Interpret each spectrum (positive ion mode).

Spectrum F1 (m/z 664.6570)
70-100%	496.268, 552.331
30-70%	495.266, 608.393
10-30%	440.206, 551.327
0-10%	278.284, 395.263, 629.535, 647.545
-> Ion formula probably C43H86NO3+. Much of the strong signal is not assigned to this ion. Observed at 25.3 min.

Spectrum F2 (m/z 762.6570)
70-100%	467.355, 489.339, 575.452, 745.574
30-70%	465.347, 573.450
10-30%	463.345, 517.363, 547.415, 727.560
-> Ion formula probably C47H88NO6+. Much of the strong signal is not assigned to this ion. Observed at 25.4 min.

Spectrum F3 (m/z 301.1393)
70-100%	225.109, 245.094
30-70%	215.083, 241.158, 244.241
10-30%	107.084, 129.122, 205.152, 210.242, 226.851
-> The ion is C16H22NaO4+. This ion alone may not settle the call. Observed at 25.4 min.

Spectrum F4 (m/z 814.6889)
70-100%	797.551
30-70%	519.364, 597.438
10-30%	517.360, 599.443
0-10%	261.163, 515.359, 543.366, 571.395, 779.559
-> The ion is C51H92NO6+. A better scan would help confirm this. Much of the strong signal is not assigned to this ion. Observed at 25.4 min.

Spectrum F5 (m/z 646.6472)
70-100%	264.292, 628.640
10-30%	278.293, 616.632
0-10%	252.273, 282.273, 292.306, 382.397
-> The ion is C43H84NO2+. A better scan would help confirm this. Observed at 25.5 min.

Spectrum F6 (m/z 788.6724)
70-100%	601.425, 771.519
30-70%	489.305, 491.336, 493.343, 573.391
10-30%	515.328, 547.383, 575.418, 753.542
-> Ion formula probably C49H90NO6+. Much of the strong signal is not assigned to this ion. Observed at 25.5 min.

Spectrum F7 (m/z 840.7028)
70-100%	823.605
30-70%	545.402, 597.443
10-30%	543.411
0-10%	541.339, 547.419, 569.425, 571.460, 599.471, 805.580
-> Ion formula probably C53H94NO6+. Much of the strong signal is not assigned to this ion. Observed at 25.5 min.

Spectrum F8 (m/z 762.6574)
70-100%	575.510
30-70%	465.399, 489.385, 577.507 [C36H67NO4+•], 603.522 [C38H69NO4+•]
10-30%	463.378 [C29H51O4+], 549.470, 745.619
0-10%	491.409 [C31H55O4+], 523.487
-> Ion formula probably C47H88NO6+. Likely class: Glycerolipids. Observed at 25.6 min.

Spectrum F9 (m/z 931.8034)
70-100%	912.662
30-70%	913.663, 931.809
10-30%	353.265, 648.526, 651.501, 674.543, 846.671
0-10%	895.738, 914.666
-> Ion formula probably C57H107N2O7+. This ion alone may not settle the call. Observed at 25.6 min.

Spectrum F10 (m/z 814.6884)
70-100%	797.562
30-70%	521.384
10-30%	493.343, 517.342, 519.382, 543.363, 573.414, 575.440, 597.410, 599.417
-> Ion formula probably C51H92NO6+. A better scan would help confirm this. Much of the strong signal is not assigned to this ion. Observed at 25.6 min.

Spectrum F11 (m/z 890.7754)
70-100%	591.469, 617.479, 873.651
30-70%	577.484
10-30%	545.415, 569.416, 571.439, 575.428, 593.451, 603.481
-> Ion formula probably C55H104NO7+. A better scan would help confirm this. Much of the strong signal is not assigned to this ion. Observed at 25.6 min.

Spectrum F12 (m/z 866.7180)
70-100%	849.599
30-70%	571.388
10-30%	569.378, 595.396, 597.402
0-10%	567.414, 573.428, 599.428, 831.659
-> Ion formula probably C55H96NO6+. Much of the strong signal is not assigned to this ion. Observed at 25.6 min.

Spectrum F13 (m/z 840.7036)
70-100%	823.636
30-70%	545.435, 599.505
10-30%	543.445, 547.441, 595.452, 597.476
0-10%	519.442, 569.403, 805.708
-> Ion formula probably C53H94NO6+. Much of the strong signal is not assigned to this ion. Observed at 25.7 min.

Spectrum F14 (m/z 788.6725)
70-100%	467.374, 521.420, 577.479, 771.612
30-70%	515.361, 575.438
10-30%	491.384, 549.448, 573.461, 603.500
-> Ion formula probably C49H90NO6+. Observed at 25.7 min.

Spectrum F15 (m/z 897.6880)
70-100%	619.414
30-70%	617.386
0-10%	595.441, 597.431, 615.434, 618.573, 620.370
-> The ion is C57H94NaO6+. A better scan would help confirm this. Observed at 25.7 min.

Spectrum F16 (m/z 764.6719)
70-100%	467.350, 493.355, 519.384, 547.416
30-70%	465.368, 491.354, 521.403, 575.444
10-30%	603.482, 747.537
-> The ion is C47H90NO6+. A better scan would help confirm this. Much of the strong signal is not assigned to this ion. Observed at 25.8 min.

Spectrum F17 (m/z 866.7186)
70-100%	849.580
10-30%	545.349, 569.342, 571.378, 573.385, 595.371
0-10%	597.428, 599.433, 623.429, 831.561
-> Ion formula probably C55H96NO6+. Much of the strong signal is not assigned to this ion. Observed at 25.8 min.

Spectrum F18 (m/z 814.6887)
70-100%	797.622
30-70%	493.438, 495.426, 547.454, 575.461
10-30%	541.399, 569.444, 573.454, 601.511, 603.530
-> Ion formula probably C51H92NO6+. Observed at 25.8 min.

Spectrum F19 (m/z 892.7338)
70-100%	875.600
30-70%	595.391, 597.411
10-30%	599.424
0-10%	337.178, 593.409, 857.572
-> Ion formula probably C57H98NO6+. Much of the strong signal is not assigned to this ion. Observed at 25.8 min.

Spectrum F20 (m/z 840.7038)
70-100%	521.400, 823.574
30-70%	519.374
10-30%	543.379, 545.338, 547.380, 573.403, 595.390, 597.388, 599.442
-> Ion formula probably C53H94NO6+. A better scan would help confirm this. Much of the strong signal is not assigned to this ion. Observed at 25.8 min.

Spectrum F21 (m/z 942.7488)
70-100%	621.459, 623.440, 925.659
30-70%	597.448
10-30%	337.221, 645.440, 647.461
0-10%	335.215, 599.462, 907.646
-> Ion formula probably C61H100NO6+. A better scan would help confirm this. Much of the strong signal is not assigned to this ion. Observed at 25.8 min.

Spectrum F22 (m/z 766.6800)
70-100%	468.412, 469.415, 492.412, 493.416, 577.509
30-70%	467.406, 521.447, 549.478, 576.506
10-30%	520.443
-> Ion formula probably C47H90NO6+. The selected precursor is its M+2 isotope peak. Observed at 25.9 min.

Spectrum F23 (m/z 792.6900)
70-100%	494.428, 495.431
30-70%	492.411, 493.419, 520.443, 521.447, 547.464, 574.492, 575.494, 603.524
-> No confident match or formula. Observed at 25.9 min.

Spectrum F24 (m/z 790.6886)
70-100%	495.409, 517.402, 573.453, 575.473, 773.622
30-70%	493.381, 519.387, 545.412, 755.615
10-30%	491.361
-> Ion formula probably C49H92NO6+. Much of the strong signal is not assigned to this ion. Observed at 26.0 min.

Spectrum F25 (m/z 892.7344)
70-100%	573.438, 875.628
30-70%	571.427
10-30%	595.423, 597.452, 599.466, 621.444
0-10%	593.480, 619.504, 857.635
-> Ion formula probably C57H98NO6+. Observed at 26.0 min.

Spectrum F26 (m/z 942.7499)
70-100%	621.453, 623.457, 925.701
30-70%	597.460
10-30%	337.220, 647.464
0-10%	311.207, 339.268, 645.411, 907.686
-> Ion formula probably C61H100NO6+. Observed at 26.0 min.

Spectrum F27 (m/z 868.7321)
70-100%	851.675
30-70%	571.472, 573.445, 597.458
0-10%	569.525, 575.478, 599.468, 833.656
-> Ion formula probably C55H98NO6+. Much of the strong signal is not assigned to this ion. Observed at 26.1 min.

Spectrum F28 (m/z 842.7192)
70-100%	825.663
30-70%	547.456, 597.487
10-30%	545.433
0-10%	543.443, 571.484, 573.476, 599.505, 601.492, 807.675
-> The ion is C53H96NO6+. Much of the strong signal is not assigned to this ion. Observed at 26.1 min.

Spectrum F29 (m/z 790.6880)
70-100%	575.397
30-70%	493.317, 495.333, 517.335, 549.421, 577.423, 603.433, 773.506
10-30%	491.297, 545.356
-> Ion formula probably C49H92NO6+. Much of the strong signal is not assigned to this ion. Observed at 26.2 min.

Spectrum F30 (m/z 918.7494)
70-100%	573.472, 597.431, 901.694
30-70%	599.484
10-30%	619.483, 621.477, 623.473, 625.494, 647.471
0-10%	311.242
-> Ion formula probably C59H100NO6+. Much of the strong signal is not assigned to this ion. Observed at 26.2 min.

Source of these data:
Organism: Homo sapiens
Acquired on: LTQ Velos ETD
Clinical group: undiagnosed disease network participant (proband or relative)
Material: blood plasma
Method: LC-MS/MS lipidomics, positive mode
Dataset: Undiagnosed Disease Network Study Results, Plasma lipidomics and metabolomics
